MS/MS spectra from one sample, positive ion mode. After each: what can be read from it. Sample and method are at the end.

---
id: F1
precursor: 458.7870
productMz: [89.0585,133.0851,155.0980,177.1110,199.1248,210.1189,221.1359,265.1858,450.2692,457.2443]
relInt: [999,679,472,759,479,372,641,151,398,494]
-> By mass alone: 133.0851 C6H13O3+, 89.0585 C4H9O2+. Formula: undetermined. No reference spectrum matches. Elutes at 284 s.

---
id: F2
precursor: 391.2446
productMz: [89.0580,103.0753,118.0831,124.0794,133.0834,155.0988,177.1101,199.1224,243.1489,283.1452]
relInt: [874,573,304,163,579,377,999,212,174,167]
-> By mass alone: 103.0753 C5H11O2+. Formula: undetermined. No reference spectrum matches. Elutes at 288 s.

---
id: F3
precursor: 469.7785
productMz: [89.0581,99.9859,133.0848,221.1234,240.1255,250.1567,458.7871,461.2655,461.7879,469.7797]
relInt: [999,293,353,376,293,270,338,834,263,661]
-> By mass alone: 133.0848 C6H13O3+. Formula: undetermined. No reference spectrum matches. Elutes at 285 s.

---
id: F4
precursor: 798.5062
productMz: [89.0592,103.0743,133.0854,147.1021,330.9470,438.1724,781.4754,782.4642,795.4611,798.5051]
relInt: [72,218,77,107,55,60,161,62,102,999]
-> Mass differences fit NH3 to 781.4754. By mass alone: 133.0854 C6H13O3+, 89.0592 C4H9O2+. Formula: undetermined. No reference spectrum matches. Elutes at 289 s.

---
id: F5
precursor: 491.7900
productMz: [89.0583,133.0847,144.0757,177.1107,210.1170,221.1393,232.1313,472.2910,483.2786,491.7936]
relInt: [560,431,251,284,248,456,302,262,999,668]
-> By mass alone: 144.0757 C5H10N3O2+. Formula: undetermined. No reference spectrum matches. Elutes at 288 s.

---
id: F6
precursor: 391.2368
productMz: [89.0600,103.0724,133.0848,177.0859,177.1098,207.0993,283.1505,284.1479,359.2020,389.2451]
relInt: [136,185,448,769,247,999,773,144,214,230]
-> By mass alone: 133.0848 C6H13O3+. Formula: undetermined. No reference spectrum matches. Elutes at 290 s.

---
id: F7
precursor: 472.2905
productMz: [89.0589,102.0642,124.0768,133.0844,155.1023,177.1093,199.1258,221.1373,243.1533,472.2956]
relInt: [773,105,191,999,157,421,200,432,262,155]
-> By mass alone: 89.0589 C4H9O2+. Formula: undetermined. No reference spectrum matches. Elutes at 287 s.

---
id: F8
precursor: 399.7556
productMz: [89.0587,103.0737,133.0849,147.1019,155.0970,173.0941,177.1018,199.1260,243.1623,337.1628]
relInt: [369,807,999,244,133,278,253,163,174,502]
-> By mass alone: 133.0849 C6H13O3+, 89.0587 C4H9O2+. Formula: undetermined. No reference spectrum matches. Elutes at 289 s.

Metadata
Acquired on: maXis
Method: maXis
Run type: blank
Project: Standards and Controls Relating to Belizean Sediment Metabolome Analysis
Repository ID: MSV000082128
